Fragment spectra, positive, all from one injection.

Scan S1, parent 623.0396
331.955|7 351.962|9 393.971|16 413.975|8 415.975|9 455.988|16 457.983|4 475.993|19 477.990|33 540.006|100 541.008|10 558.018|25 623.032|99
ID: Likely inorganic or metal-containing ion. This scan alone may not settle the call. Eluted at 1.7 min.

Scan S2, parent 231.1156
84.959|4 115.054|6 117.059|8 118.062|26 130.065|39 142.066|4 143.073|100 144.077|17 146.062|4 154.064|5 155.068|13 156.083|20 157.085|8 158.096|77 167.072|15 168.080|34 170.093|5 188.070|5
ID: [M+H]+ of C13H14N2O2; best candidate, uncertain: Tetrahydroharman-3-carboxylic acid, CC1NC(C(=O)O)Cc2c1[nH]c1ccccc21. This scan alone may not settle the call. Eluted at 1.9 min.
Structure candidates for C13H14N2O2 [M+H]+, most likely first: Tetrahydroharman-3-carboxylic acid, CC1NC(C(=O)O)Cc2c1[nH]c1ccccc21: 0.55; CC1c2c([nH]c3ccccc23)CNC1C(=O)O: 0.03; something else: 0.42
Peaks: 188.070 C11H10NO2+; 168.080 C12H10N+; 158.096 C11H12N+; 154.064 C11H8N+; 142.066 C10H8N+; 130.065 C9H8N+; 115.054 C9H7+

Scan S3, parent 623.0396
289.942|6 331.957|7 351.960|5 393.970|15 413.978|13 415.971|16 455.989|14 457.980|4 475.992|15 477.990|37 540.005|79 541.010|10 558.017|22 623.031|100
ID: Likely inorganic or metal-containing ion. This scan alone may not settle the call. Eluted at 2.2 min.

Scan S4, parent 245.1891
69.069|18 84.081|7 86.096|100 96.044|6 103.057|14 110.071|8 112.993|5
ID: Best ion formula, uncertain: C12H25N2O3+. This scan alone may not settle the call. Eluted at 2.5 min.
Structure candidates for C12H24N2O3 [M+H]+, most likely first: Leucylleucine, CC(C)CC(N)C(=O)NC(CC(C)C)C(=O)O: 0.06; Isoleucylisoleucine, CCC(C)C(N)C(=O)NC(C(=O)O)C(C)CC: 0.03; H-Leu-Ile-OH, CCC(C)C(NC(=O)C(N)CC(C)C)C(=O)O: 0.03; something else: 0.88
Peaks: 96.044 C5H6NO+; 86.096 C5H12N+; 84.081 C5H10N+; 69.069 C5H9+

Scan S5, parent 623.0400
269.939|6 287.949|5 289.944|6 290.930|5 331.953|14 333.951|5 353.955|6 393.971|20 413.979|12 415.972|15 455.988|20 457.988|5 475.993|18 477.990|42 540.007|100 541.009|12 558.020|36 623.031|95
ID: Likely inorganic or metal-containing ion. This scan alone may not settle the call. Eluted at 2.7 min.

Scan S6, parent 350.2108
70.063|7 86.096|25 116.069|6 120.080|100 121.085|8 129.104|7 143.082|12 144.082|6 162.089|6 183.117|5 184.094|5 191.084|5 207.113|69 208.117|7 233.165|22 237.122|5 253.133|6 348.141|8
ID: Likely formula C18H27N3O4 ([M+H]+, ion C18H28N3O4+). This scan alone may not settle the call. Eluted at 2.7 min.
Structure candidates for C18H27N3O4 [M+H]+, most likely first: Phe-Leu-Ala, CC(C)CC(NC(=O)C(N)Cc1ccccc1)C(=O)NC(C)C(=O)O: 0.10; Phe-Ala-Ile, CCC(C)C(NC(=O)C(C)NC(=O)C(N)Cc1ccccc1)C(=O)O: 0.05; Phe-Ile-Ala, CCC(C)C(NC(=O)C(N)Cc1ccccc1)C(=O)NC(C)C(=O)O: 0.04; something else: 0.81
Peaks: 253.133 C16H17N2O+; 237.122 C12H17N2O3+; 233.165 C14H21N2O+; 207.113 C11H15N2O2+; 191.084 C15H11+; 184.094 C9H14NO3+; 183.117 C14H15+; 162.089 C10H12NO+; 144.082 C10H10N+; 143.082 C6H11N2O2+; 120.080 C8H10N+; 116.069 C5H10NO2+; 86.096 C5H12N+; 70.063 C4H8N+

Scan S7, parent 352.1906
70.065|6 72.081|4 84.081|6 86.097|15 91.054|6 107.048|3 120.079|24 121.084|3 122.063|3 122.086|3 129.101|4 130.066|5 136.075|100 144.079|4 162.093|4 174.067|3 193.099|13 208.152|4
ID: Likely formula C17H25N3O5 ([M+H]+, ion C17H26N3O5+). This scan alone may not settle the call. Eluted at 2.8 min.
Peaks: 193.099 C15H13+; 136.075 C8H10NO+; 130.066 C9H8N+; 120.079 C8H10N+; 91.054 C7H7+; 86.097 C5H12N+; 84.081 C5H10N+; 70.065 C4H8N+

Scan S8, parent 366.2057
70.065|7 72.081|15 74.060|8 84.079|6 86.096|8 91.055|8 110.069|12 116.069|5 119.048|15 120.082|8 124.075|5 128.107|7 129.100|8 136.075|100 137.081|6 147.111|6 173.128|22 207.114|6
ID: Likely formula C18H27N3O5 ([M+H]+, ion C18H28N3O5+). Eluted at 2.8 min.
Structure candidates for C18H27N3O5 [M+H]+, most likely first: Ala-Tyr-Leu, CC(C)CC(NC(=O)C(Cc1ccc(O)cc1)NC(=O)C(C)N)C(=O)O: 0.05; Ala-Tyr-Ile, CCC(C)C(NC(=O)C(Cc1ccc(O)cc1)NC(=O)C(C)N)C(=O)O: 0.04; Tyr-Ala-Leu, CC(C)CC(NC(=O)C(C)NC(=O)C(N)Cc1ccc(O)cc1)C(=O)O: 0.04; something else: 0.87
Peaks: 173.128 C8H17N2O2+; 147.111 C6H15N2O2+; 136.075 C8H10NO+; 129.100 C6H13N2O+; 128.107 C7H14NO+; 124.075 C7H10NO+; 120.082 C8H10N+; 119.048 C8H7O+; 116.069 C5H10NO2+; 110.069 C5H8N3+; 91.055 C7H7+; 86.096 C5H12N+; 84.079 C5H10N+; 74.060 C3H8NO+; 72.081 C4H10N+; 70.065 C4H8N+

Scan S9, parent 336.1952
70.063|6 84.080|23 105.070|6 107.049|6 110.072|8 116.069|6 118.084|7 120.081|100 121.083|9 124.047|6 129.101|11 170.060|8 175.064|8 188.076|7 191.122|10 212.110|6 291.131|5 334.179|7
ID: Likely formula C17H25N3O4 ([M+H]+, ion C17H26N3O4+). This scan alone may not settle the call. Eluted at 2.8 min.
Structure candidates for C17H25N3O4 [M+H]+, most likely first: Phe-Leu-Gly, CC(C)CC(NC(=O)C(N)Cc1ccccc1)C(=O)NCC(=O)O: 0.08; Phe-Ile-Gly, CCC(C)C(NC(=O)C(N)Cc1ccccc1)C(=O)NCC(=O)O: 0.07; something else: 0.85
Peaks: 291.131 C15H19N2O4+; 170.060 C11H8NO+; 129.101 C6H13N2O+; 120.081 C8H10N+; 118.084 C5H12NO2+; 116.069 C5H10NO2+; 107.049 C7H7O+; 105.070 C8H9+; 84.080 C5H10N+; 70.063 C4H8N+

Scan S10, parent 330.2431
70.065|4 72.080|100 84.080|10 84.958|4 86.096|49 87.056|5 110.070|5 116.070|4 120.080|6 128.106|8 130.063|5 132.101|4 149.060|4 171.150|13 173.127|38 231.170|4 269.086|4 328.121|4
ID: Best ion formula, uncertain: C16H32N3O4+. This scan alone may not settle the call. Eluted at 2.9 min.
Structure candidates for C16H31N3O4 [M+H]+, most likely first: Val-Val-Ile, CCC(C)C(NC(=O)C(NC(=O)C(N)C(C)C)C(C)C)C(=O)O: 0.18; Leu-Val-Val, CC(C)CC(N)C(=O)NC(C(=O)NC(C(=O)O)C(C)C)C(C)C: 0.06; Val-Ile-Val, CCC(C)C(NC(=O)C(N)C(C)C)C(=O)NC(C(=O)O)C(C)C: 0.06; Ile-Val-Val, CCC(C)C(N)C(=O)NC(C(=O)NC(C(=O)O)C(C)C)C(C)C: 0.04; Val-Leu-Val, CC(C)CC(NC(=O)C(N)C(C)C)C(=O)NC(C(=O)O)C(C)C: 0.03; something else: 0.63
Peaks: 231.170 C11H23N2O3+; 173.127 C8H17N2O2+; 171.150 C9H19N2O+; 130.063 C9H8N+; 128.106 C7H14NO+; 120.080 C8H10N+; 116.070 C5H10NO2+; 110.070 C5H8N3+; 87.056 C3H7N2O+; 86.096 C5H12N+; 84.080 C5H10N+; 72.080 C4H10N+; 70.065 C4H8N+

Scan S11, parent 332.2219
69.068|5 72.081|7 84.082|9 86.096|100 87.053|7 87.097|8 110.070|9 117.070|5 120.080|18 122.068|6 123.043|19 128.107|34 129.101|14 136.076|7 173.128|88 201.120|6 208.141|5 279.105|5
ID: Best ion formula, uncertain: C15H30N3O5+. This scan alone may not settle the call. Eluted at 3.0 min.
Structure candidates for C15H29N3O5 [M+H]+, most likely first: Ser-Ile-Ile, CCC(C)C(NC(=O)C(NC(=O)C(N)CO)C(C)CC)C(=O)O: 0.07; Ser-Leu-Leu, CC(C)CC(NC(=O)C(CC(C)C)NC(=O)C(N)CO)C(=O)O: 0.06; Leu-Ile-Ser, CCC(C)C(NC(=O)C(N)CC(C)C)C(=O)NC(CO)C(=O)O: 0.04; Leu-Leu-Ser, CC(C)CC(N)C(=O)NC(CC(C)C)C(=O)NC(CO)C(=O)O: 0.03; Ile-Ser-Ile, CCC(C)C(N)C(=O)NC(CO)C(=O)NC(C(=O)O)C(C)CC: 0.03; something else: 0.77
Peaks: 201.120 C9H17N2O3+; 173.128 C8H17N2O2+; 136.076 C8H10NO+; 129.101 C6H13N2O+; 128.107 C7H14NO+; 123.043 C7H7O2+; 120.080 C8H10N+; 117.070 C9H9+; 110.070 C5H8N3+; 87.053 C3H7N2O+; 86.096 C5H12N+; 84.082 C5H10N+; 72.081 C4H10N+; 69.068 C5H9+

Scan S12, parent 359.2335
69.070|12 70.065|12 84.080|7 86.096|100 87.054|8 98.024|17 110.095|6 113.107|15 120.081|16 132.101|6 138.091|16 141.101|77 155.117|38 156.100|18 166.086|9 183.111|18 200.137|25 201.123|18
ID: [M+H]+ of C16H30N4O5; a weak lead is Asn-Ile-Leu, CCC(C)C(NC(=O)C(N)CC(N)=O)C(=O)NC(CC(C)C)C(=O)O or something close to it. Class: Polypeptides. Eluted at 3.0 min.
Peaks: 201.123 C9H17N2O3+; 200.137 C9H18N3O2+; 183.111 C9H15N2O2+; 166.086 C9H12NO2+; 156.100 C8H14NO2+; 155.117 C8H15N2O+; 141.101 C7H13N2O+; 138.091 C8H12NO+; 132.101 C6H14NO2+; 120.081 C8H10N+; 113.107 C6H13N2+; 110.095 C7H12N+; 98.024 C4H4NO2+; 87.054 C3H7N2O+; 86.096 C5H12N+; 84.080 C5H10N+; 70.065 C4H8N+; 69.070 C5H9+

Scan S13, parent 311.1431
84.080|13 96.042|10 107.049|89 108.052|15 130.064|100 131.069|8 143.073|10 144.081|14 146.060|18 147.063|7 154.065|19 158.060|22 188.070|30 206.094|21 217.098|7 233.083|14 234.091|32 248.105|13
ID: [M+H]+ of C18H18N2O3; a weak lead is O=C(O)C(Cc1c[nH]c2ccccc12)NCc1ccc(O)cc1 or something close to it. Eluted at 3.0 min.
Structure candidates for C18H18N2O3 [M+H]+, most likely first: O=C(O)C(Cc1c[nH]c2ccccc12)NCc1ccc(O)cc1: 0.28; O=C(O)C(Cc1c[nH]c2ccccc12)NCc1ccccc1O: 0.04; something else: 0.68
Peaks: 248.105 C17H14NO+; 234.091 C16H12NO+; 206.094 C15H12N+; 188.070 C11H10NO2+; 158.060 C10H8NO+; 154.065 C11H8N+; 146.060 C9H8NO+; 144.081 C10H10N+; 130.064 C9H8N+; 107.049 C7H7O+; 96.042 C5H6NO+; 84.080 C5H10N+

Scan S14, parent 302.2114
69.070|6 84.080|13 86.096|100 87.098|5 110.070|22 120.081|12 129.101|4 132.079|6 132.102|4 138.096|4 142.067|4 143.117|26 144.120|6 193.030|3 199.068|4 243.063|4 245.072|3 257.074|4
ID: Likely formula C14H27N3O4 ([M+H]+, ion C14H28N3O4+). This scan alone may not settle the call. Eluted at 3.0 min.
Peaks: 143.117 C7H15N2O+; 132.102 C6H14NO2+; 132.079 C9H10N+; 120.081 C8H10N+; 110.070 C5H8N3+; 86.096 C5H12N+; 84.080 C5H10N+; 69.070 C5H9+

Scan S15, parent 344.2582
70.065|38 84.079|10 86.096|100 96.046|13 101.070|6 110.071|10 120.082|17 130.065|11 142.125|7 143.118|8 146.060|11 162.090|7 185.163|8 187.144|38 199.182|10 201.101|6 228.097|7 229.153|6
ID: Best ion formula, uncertain: C17H34N3O4+. This scan alone may not settle the call. Eluted at 3.0 min.
Structure candidates for C17H33N3O4 [M+H]+, most likely first: Ile-Ile-Val, CCC(C)C(N)C(=O)NC(C(=O)NC(C(=O)O)C(C)C)C(C)CC: 0.04; Leu-Ile-Val, CCC(C)C(NC(=O)C(N)CC(C)C)C(=O)NC(C(=O)O)C(C)C: 0.03; Leu-Val-Ile, CCC(C)C(NC(=O)C(NC(=O)C(N)CC(C)C)C(C)C)C(=O)O: 0.03; something else: 0.90
Peaks: 229.153 C11H21N2O3+; 199.182 C11H23N2O+; 187.144 C9H19N2O2+; 185.163 C10H21N2O+; 162.090 C10H12NO+; 146.060 C9H8NO+; 143.118 C7H15N2O+; 130.065 C9H8N+; 110.071 C5H8N3+; 101.070 C4H9N2O+; 96.046 C5H6NO+; 86.096 C5H12N+; 84.079 C5H10N+; 70.065 C4H8N+

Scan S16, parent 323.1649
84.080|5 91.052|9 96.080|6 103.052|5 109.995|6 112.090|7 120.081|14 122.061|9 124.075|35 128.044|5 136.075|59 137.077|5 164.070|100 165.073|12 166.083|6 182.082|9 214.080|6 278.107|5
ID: Best ion formula, uncertain: C16H23N2O5+. This scan alone may not settle the call. Eluted at 3.2 min.
Peaks: 164.070 C9H10NO2+; 136.075 C8H10NO+; 124.075 C7H10NO+; 120.081 C8H10N+; 96.080 C6H10N+; 91.052 C7H7+; 84.080 C5H10N+

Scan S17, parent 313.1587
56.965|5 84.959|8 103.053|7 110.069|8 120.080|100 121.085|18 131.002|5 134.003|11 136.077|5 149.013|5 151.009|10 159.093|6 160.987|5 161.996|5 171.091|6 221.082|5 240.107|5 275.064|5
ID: [M+H]+ of C18H20N2O3; probably Phe-Phe, NC(Cc1ccccc1)C(=O)NC(Cc1ccccc1)C(=O)O or a near isomer. This scan alone may not settle the call. Eluted at 3.2 min.
Structure candidates for C18H20N2O3 [M+H]+, most likely first: Phe-Phe, NC(Cc1ccccc1)C(=O)NC(Cc1ccccc1)C(=O)O: 0.82; something else: 0.18
Peaks: 171.091 C11H11N2+; 159.093 C10H11N2+; 120.080 C8H10N+; 103.053 C8H7+

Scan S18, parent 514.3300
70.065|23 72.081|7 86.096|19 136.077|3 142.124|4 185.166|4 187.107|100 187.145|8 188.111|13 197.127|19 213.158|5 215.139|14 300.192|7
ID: Best ion formula, uncertain: C24H44N5O7+. Eluted at 3.3 min.
Peaks: 300.192 C14H26N3O4+; 215.139 C10H19N2O3+; 213.158 C11H21N2O2+; 197.127 C10H17N2O2+; 187.145 C14H19+; 187.107 C8H15N2O3+; 86.096 C5H12N+; 72.081 C4H10N+; 70.065 C4H8N+

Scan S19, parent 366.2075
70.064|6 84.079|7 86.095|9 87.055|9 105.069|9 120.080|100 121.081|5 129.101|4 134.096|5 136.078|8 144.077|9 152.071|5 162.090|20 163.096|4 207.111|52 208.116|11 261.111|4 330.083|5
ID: Likely formula C18H27N3O5 ([M+H]+, ion C18H28N3O5+). Eluted at 3.3 min.
Structure candidates for C18H27N3O5 [M+H]+, most likely first: Ser-Phe-Leu, CC(C)CC(NC(=O)C(Cc1ccccc1)NC(=O)C(N)CO)C(=O)O: 0.23; Ser-Phe-Ile, CCC(C)C(NC(=O)C(Cc1ccccc1)NC(=O)C(N)CO)C(=O)O: 0.15; something else: 0.62
Peaks: 261.111 C15H17O4+; 207.111 C11H15N2O2+; 162.090 C10H12NO+; 152.071 C8H10NO2+; 144.077 C5H10N3O2+; 134.096 C9H12N+; 129.101 C6H13N2O+; 120.080 C8H10N+; 105.069 C8H9+; 87.055 C3H7N2O+; 86.095 C5H12N+; 84.079 C5H10N+; 70.064 C4H8N+

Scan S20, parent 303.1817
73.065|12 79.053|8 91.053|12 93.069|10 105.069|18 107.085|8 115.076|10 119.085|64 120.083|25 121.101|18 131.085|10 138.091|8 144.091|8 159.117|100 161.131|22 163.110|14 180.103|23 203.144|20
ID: Best ion formula, uncertain: C15H27O6+. Eluted at 3.3 min.
Peaks: 203.144 C14H19O+; 163.110 C11H15O+; 161.131 C12H17+; 159.117 C12H15+; 131.085 C10H11+; 121.101 C9H13+; 119.085 C9H11+; 115.076 C6H11O2+; 107.085 C8H11+; 105.069 C8H9+; 93.069 C7H9+; 91.053 C7H7+; 79.053 C6H7+; 73.065 C4H9O+

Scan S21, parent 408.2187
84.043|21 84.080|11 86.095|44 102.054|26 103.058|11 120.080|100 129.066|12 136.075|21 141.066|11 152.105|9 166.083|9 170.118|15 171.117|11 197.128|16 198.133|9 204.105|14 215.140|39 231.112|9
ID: Likely formula C20H29N3O6 ([M+H]+, ion C20H30N3O6+). This scan alone may not settle the call. Eluted at 3.3 min.
Structure candidates for C20H29N3O6 [M+H]+, most likely first: Glu-Phe-Leu, CC(C)CC(NC(=O)C(Cc1ccccc1)NC(=O)C(N)CCC(=O)O)C(=O)O: 0.41; Glu-Phe-Ile, CCC(C)C(NC(=O)C(Cc1ccccc1)NC(=O)C(N)CCC(=O)O)C(=O)O: 0.12; something else: 0.47
Peaks: 231.112 C13H15N2O2+; 197.128 C10H17N2O2+; 171.117 C13H15+; 170.118 C9H16NO2+; 152.105 C9H14NO+; 141.066 C6H9N2O2+; 136.075 C8H10NO+; 129.066 C5H9N2O2+; 120.080 C8H10N+; 102.054 C4H8NO2+; 86.095 C5H12N+; 84.080 C5H10N+; 84.043 C4H6NO+

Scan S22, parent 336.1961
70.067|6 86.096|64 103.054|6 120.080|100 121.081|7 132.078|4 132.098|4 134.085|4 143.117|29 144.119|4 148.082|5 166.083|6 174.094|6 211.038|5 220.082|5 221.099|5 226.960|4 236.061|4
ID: Likely formula C17H25N3O4 ([M+H]+, ion C17H26N3O4+). Eluted at 3.3 min.
Structure candidates for C17H25N3O4 [M+H]+, most likely first: Gly-Leu-Phe, CC(C)CC(NC(=O)CN)C(=O)NC(Cc1ccccc1)C(=O)O: 0.30; Leu-Gly-Phe, CC(C)CC(N)C(=O)NCC(=O)NC(Cc1ccccc1)C(=O)O: 0.17; something else: 0.53
Peaks: 166.083 C4H12N3O4+; 143.117 C7H15N2O+; 120.080 C8H10N+; 103.054 C8H7+; 86.096 C5H12N+

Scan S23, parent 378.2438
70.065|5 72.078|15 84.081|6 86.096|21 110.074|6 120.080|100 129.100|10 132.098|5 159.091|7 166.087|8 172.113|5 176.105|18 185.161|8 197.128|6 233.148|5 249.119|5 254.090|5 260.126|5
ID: Likely formula C20H31N3O4 ([M+H]+, ion C20H32N3O4+). This scan alone may not settle the call. Eluted at 3.4 min.
Structure candidates for C20H31N3O4 [M+H]+, most likely first: Val-Leu-Phe, CC(C)CC(NC(=O)C(N)C(C)C)C(=O)NC(Cc1ccccc1)C(=O)O: 0.12; Val-Ile-Phe, CCC(C)C(NC(=O)C(N)C(C)C)C(=O)NC(Cc1ccccc1)C(=O)O: 0.05; something else: 0.83
Peaks: 260.126 C15H18NO3+; 233.148 C10H21N2O4+; 197.128 C10H17N2O2+; 176.105 C11H14NO+; 172.113 C12H14N+; 166.087 C9H12NO2+; 159.091 C10H11N2+; 129.100 C6H13N2O+; 120.080 C8H10N+; 86.096 C5H12N+; 84.081 C5H10N+; 70.065 C4H8N+

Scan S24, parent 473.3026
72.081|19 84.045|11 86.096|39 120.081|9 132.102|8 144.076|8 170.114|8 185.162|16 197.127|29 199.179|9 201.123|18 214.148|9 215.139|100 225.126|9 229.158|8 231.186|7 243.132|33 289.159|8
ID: Likely formula C22H40N4O7 ([M+H]+, ion C22H41N4O7+). This scan alone may not settle the call. Eluted at 3.4 min.
Peaks: 243.132 C11H19N2O4+; 231.186 C15H23N2+; 229.158 C16H21O+; 225.126 C16H17O+; 215.139 C10H19N2O3+; 201.123 C9H17N2O3+; 199.179 C11H23N2O+; 197.127 C10H17N2O2+; 185.162 C10H21N2O+; 144.076 C5H10N3O2+; 132.102 C6H14NO2+; 120.081 C8H10N+; 86.096 C5H12N+; 84.045 C4H6NO+; 72.081 C4H10N+

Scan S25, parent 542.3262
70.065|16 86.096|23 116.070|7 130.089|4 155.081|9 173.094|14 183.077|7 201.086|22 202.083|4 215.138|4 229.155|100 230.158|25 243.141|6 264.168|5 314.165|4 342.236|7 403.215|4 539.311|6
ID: Best ion formula, uncertain: C25H44N5O8+. This scan alone may not settle the call. Eluted at 3.4 min.
Peaks: 403.215 C17H31N4O7+; 314.165 C9H24N5O7+; 243.141 C10H19N4O3+; 229.155 C11H21N2O3+; 215.138 C10H19N2O3+; 201.086 C8H13N2O4+; 183.077 C8H11N2O3+; 173.094 C12H13O+; 155.081 C7H11N2O2+; 116.070 C5H10NO2+; 86.096 C5H12N+; 70.065 C4H8N+

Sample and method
Organism or sample type: Homo sapiens
Instrument: maXis
Study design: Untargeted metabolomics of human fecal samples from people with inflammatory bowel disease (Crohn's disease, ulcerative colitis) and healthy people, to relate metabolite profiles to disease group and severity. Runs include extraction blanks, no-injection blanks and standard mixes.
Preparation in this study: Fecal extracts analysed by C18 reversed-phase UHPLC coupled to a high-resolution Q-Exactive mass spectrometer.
Run details: clinical group: ulcerative colitis; material: feces
Dataset: IBD Severity Part 2 Human Samples
Keywords: Human, IBD, Fecal, Serum
MassIVE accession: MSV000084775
